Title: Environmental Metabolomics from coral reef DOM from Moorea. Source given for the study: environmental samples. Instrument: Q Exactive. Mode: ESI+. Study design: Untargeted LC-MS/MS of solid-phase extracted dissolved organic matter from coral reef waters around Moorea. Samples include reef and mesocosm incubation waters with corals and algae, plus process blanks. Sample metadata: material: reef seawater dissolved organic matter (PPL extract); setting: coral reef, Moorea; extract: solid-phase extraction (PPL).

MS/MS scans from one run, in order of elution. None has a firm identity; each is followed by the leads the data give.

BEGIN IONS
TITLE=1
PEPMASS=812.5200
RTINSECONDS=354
81.0700 5 C6H9+
84.0446 6
84.0810 9
86.0602 17
86.0966 10
87.0442 21 C4H7O2+
89.0599 100 C4H9O2+
99.0806 15 C6H11O+
116.0708 5
120.0810 13
127.0868 8
131.0706 7 C6H11O3+
133.0861 76 C6H13O3+
143.0816 7
143.1068 4 C8H15O2+
155.0818 9
171.0769 9
177.1126 18 C8H17O4+
END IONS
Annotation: Ion C36H78NO18+, likely [M+NH4]+ of C36H74O18; structure open. Likely class: Organooxygen compounds.
Candidates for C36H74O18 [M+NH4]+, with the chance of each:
- CCC(COCCOCCOCCOCCOCCO)(COCCOCCOCCOCCOCCO)COCCOCCOCCOCCOCCO, p=0.30
- CCC(COCCOCCOCCOCCO)(COCCOCCOCCOCCO)COCCOCCOCCOCCOCCOCCOCCO (in silico), p=0.05
- CCC(CO)(COCCOCCOCCOCCOCCOCCOCCO)COCCOCCOCCOCCOCCOCCOCCOCCO (in silico), p=0.04
- not listed, p=0.61

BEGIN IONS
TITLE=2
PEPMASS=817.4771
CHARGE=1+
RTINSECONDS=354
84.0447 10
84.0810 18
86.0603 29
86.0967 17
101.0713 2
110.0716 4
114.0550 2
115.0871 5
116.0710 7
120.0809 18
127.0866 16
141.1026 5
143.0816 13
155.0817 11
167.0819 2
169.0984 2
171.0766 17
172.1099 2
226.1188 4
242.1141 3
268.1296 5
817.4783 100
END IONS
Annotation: Low-mass fragments fit 171.0766 C7H11N2O3+, 167.0819 C8H11N2O2+, 155.0817 C7H11N2O2+, 143.0816 C6H11N2O2+, 141.1026 C7H13N2O+, 127.0866 C6H11N2O+, 120.0809 C8H10N+, 116.0710 C5H10NO2+, 115.0871 C5H11N2O+, 114.0550 C5H8NO2+, 110.0716 C5H8N3+, 101.0713 C4H9N2O+, 86.0967 C5H12N+, 86.0603 C4H8NO+, 84.0810 C5H10N+, 84.0447 C4H6NO+. Often a marker: 120.0809 (phenylalanine immonium), 86.0967 (leucine or isoleucine immonium), 84.0810 (lysine or pipecolate immonium); isomers are possible.

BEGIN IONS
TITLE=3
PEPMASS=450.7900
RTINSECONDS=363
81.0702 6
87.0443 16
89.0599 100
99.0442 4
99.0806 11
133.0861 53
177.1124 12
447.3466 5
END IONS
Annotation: Low-mass fragments fit 133.0861 C6H13O3+, 99.0806 C6H11O+, 89.0599 C4H9O2+, 87.0443 C4H7O2+, 81.0702 C6H9+. Often a marker: 133.0861 (polyethylene glycol unit), 89.0599 (polyethylene glycol unit); isomers are possible.

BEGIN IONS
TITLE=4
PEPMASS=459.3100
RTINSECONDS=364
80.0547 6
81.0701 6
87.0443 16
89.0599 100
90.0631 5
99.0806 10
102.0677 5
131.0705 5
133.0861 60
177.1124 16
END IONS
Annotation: Low-mass fragments fit 133.0861 C6H13O3+, 131.0705 C6H11O3+, 99.0806 C6H11O+, 89.0599 C4H9O2+, 87.0443 C4H7O2+, 81.0701 C6H9+. Often a marker: 133.0861 (polyethylene glycol unit), 89.0599 (polyethylene glycol unit); isomers are possible.

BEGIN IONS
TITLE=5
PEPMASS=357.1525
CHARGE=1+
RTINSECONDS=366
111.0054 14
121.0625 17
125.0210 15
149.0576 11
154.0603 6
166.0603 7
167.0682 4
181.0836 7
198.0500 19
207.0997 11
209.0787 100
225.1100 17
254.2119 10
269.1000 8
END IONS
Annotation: Losses from the precursor: C5H8O4 to 225.1100. Candidate ion formulas, none certain: C15H26NaO8+, score 0.25.

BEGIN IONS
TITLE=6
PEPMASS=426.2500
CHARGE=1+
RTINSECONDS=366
79.0544 8 C6H7+
81.0701 10 C6H9+
94.0653 10 C6H8N+
95.0491 8 C6H7O+
96.0809 55 C6H10N+
97.0650 11 C6H9O+
99.0441 100 C5H7O2+
99.0804 13 C6H11O+
114.0914 11 C6H12NO+
143.1071 15 C8H15O2+
184.0969 8 C9H14NO3+
231.1395 8
249.1494 8 C15H21O3+
313.1428 9 C19H21O4+
317.1754 8 C19H25O4+
331.1535 8 C19H23O5+
345.1692 12 C20H25O5+
373.1656 8
391.1787 13
408.2439 33
409.1854 9
426.2502 22 precursor
END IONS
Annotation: Ion C22H36NO7+, likely [M+H]+ of C22H35NO7; structure open.

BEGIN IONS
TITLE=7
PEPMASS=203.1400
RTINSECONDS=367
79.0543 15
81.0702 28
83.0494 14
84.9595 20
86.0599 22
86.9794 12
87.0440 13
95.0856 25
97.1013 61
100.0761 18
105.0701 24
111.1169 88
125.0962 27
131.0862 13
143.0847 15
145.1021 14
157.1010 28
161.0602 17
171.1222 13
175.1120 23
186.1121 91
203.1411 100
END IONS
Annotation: Candidate ion formulas, none certain: C9H19N2O3+, score 0.72. Under C9H19N2O3+: main product ions: 186.1121 C9H16NO3+, 125.0962 C8H13O+, 111.1169 C8H15+, 105.0701 C8H9+, 100.0761 C5H10NO+, 97.1013 C7H13+, 95.0856 C7H11+, 87.0440 C4H7O2+, 86.0599 C4H8NO+, 83.0494 C5H7O+, 81.0702 C6H9+, 79.0543 C6H7+.

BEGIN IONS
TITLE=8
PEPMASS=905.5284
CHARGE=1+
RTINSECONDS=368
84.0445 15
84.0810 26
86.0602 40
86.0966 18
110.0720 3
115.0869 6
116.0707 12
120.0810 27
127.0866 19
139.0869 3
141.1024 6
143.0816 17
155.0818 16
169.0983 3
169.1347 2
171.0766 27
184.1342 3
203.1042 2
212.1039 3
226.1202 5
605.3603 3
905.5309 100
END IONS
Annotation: Low-mass fragments fit 171.0766 C7H11N2O3+, 155.0818 C7H11N2O2+, 143.0816 C6H11N2O2+, 141.1024 C7H13N2O+, 139.0869 C7H11N2O+, 127.0866 C6H11N2O+, 120.0810 C8H10N+, 116.0707 C5H10NO2+, 115.0869 C5H11N2O+, 86.0966 C5H12N+, 86.0602 C4H8NO+, 84.0810 C5H10N+, 84.0445 C4H6NO+. Often a marker: 120.0810 (phenylalanine immonium), 86.0966 (leucine or isoleucine immonium), 84.0810 (lysine or pipecolate immonium); isomers are possible.

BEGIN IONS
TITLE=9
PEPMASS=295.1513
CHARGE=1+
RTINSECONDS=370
101.0601 3 C5H9O2+
119.0856 3 C9H11+
161.0968 3 C11H13O+
175.0758 3 C11H11O2+
189.0916 4 C12H13O2+
191.1049 4 C10H16NaO2+
203.1071 4 C13H15O2+
217.0864 3
217.1228 4 C14H17O2+
233.1516 68 C13H22NaO2+
249.1465 38 C13H22NaO3+
277.1413 31 C14H22NaO4+
295.1520 100 precursor
END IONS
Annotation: Ion formula probably C14H24NaO5+.

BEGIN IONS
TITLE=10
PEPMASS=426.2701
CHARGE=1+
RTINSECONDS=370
81.0702 27 C6H9+
87.0443 29 C4H7O2+
89.0599 100 C4H9O2+
99.0442 87 C5H7O2+
99.0806 47 C6H11O+
127.0755 12 C7H11O2+
133.0862 72 C6H13O3+
155.0705 15 C8H11O3+
173.0811 27 C8H13O4+
187.0969 18 C9H15O4+
187.1333 20 C10H19O3+
215.1289 11 C11H19O4+
231.1594 13 C12H23O4+
259.1544 58
303.1821 43
313.1444 12
331.1545 14
345.1703 18
373.1654 16
391.1802 23
409.1862 15
409.2425 11 C19H37O9+
END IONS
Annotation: Ion C19H40NO9+, likely [M+NH4]+ of C19H36O9; structure open.

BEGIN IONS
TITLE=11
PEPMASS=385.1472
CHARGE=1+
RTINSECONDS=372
89.0599 2 C4H9O2+
117.0548 10 C5H9O3+
117.0911 5 C6H13O2+
118.0944 3
127.0368 2 C4H8NaO3+
175.1333 2 C9H19O3+
176.1360 1
195.0630 23 C8H12NaO4+
213.0736 33 C8H14NaO5+
281.0995 28 C12H18NaO6+
299.1100 27 C12H20NaO7+
368.2733 2
385.1474 100 precursor
END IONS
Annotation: [M+Na]+ of C16H26O9, probably CC(O)CC(=O)OC(C)CC(=O)OC(C)CC(=O)OC(C)CC(=O)O. Likely class: Carboxylic acids and derivatives.
Candidates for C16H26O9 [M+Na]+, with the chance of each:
- CC(O)CC(=O)OC(C)CC(=O)OC(C)CC(=O)OC(C)CC(=O)O, p=0.77
- not listed, p=0.23

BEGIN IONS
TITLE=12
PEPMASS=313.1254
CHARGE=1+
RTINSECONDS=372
127.0366 3 C4H8NaO3+
209.0787 36 C9H14NaO4+
213.0735 20 C8H14NaO5+
313.1257 100 precursor
END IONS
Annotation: Tentatively COC(=O)CC(C)OC(=O)CC(C)OC(=O)CC(C)O (C13H22O7, [M+Na]+).
Candidates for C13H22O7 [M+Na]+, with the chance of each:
- COC(=O)CC(C)OC(=O)CC(C)OC(=O)CC(C)O, p=0.61
- not listed, p=0.39

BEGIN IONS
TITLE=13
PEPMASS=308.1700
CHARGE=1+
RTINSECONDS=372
87.0442 74 C4H7O2+
101.0598 100 C5H9O2+
105.0547 4 C4H9O3+
119.0704 88 C5H11O3+
155.0704 43 C8H11O3+
173.0811 30 C8H13O4+
187.0967 13 C9H15O4+
191.0916 6 C8H15O5+
205.1074 30 C9H17O5+
END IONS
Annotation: Tentatively COC(=O)CC(C)OC(=O)CC(C)OC(=O)CC(C)O (C13H22O7, [M+NH4]+). Likely class: Carboxylic acids and derivatives.
Candidates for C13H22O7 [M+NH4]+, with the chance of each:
- COC(=O)CC(C)OC(=O)CC(C)OC(=O)CC(C)O, p=0.51
- not listed, p=0.49

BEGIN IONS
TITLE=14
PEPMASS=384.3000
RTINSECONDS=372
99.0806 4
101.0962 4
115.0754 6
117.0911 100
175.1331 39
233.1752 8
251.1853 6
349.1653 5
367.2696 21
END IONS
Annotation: Low-mass fragments fit 117.0911 C6H13O2+, 115.0754 C6H11O2+.

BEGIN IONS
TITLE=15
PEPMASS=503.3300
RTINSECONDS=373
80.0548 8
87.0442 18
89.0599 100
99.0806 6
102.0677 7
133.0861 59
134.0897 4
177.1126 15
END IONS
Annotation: Ion formula probably C30H48O4P+. The call may need more than this one scan.

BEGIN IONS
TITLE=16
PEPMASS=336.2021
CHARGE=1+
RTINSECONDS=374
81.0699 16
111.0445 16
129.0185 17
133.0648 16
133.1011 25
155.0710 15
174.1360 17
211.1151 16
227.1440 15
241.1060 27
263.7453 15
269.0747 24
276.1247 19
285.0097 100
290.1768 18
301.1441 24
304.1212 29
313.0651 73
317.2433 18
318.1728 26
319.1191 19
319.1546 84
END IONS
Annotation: Ion formula probably C15H30NO7+. This ion alone may not settle the call.

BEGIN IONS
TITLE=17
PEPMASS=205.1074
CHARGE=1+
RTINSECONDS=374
87.0442 100 C4H7O2+
101.0599 90 C5H9O2+
105.0547 6 C4H9O3+
111.8865 5
117.0699 6
119.0702 41 C5H11O3+
119.0851 8
121.1013 8
131.0857 19
133.1013 7
135.0807 4
145.0647 14
145.1011 26
149.0235 5
149.0967 6
159.0807 5
159.1172 38
161.0959 4
163.0760 8
177.1272 6
187.0749 6
187.1116 15
END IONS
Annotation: Ion formula probably C9H17O5+. This scan alone may not settle the call.

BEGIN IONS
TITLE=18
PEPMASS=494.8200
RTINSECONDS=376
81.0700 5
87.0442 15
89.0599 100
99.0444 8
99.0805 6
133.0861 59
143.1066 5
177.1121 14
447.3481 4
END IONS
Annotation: Low-mass fragments fit 143.1066 C8H15O2+, 133.0861 C6H13O3+, 99.0805 C6H11O+, 99.0444 C5H7O2+, 89.0599 C4H9O2+, 87.0442 C4H7O2+, 81.0700 C6H9+. Often a marker: 133.0861 (polyethylene glycol unit), 89.0599 (polyethylene glycol unit); isomers are possible.

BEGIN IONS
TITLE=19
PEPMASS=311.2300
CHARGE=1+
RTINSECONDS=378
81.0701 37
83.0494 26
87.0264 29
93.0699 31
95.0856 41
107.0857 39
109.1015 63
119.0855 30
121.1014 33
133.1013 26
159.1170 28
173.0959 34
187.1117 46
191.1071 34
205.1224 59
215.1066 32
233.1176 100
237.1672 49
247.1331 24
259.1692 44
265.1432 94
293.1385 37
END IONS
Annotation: Low-mass fragments fit 109.1015 C8H13+, 107.0857 C8H11+, 95.0856 C7H11+, 93.0699 C7H9+, 83.0494 C5H7O+, 81.0701 C6H9+.

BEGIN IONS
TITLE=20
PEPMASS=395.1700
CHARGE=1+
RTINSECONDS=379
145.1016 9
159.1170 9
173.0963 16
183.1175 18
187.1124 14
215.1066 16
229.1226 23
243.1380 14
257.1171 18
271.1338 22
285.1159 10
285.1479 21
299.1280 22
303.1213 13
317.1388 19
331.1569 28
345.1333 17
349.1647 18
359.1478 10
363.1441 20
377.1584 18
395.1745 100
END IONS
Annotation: Losses from the precursor: H2O to 377.1584, CH4O to 363.1441, CH2O2 to 349.1647, C6H12O6 to 215.1066. Low-mass fragments fit 159.1170 C12H15+, 145.1016 C11H13+.

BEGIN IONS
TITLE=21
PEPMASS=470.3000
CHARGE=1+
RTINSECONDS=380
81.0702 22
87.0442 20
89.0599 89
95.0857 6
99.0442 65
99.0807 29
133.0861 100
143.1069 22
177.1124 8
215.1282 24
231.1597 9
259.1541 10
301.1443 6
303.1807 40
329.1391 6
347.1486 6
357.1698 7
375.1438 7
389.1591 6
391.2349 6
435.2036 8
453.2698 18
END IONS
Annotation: Low-mass fragments fit 143.1069 C8H15O2+, 133.0861 C6H13O3+, 99.0807 C6H11O+, 99.0442 C5H7O2+, 95.0857 C7H11+, 89.0599 C4H9O2+, 87.0442 C4H7O2+, 81.0702 C6H9+. Often a marker: 133.0861 (polyethylene glycol unit), 89.0599 (polyethylene glycol unit); isomers are possible.

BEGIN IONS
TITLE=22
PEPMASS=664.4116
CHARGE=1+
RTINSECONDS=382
81.0702 11 C6H9+
86.0603 7
86.0965 5
87.0443 17 C4H7O2+
89.0598 100 C4H9O2+
99.0806 13 C6H11O+
113.0961 5 C7H13O+
117.0547 44 C5H9O3+
133.0860 78 C6H13O3+
143.1068 5 C8H15O2+
171.1020 8 C9H15O3+
177.1124 21 C8H17O4+
231.1592 5 C12H23O4+
END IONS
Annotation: Ion C29H62NO15+, likely [M+NH4]+ of C29H58O15; structure open.
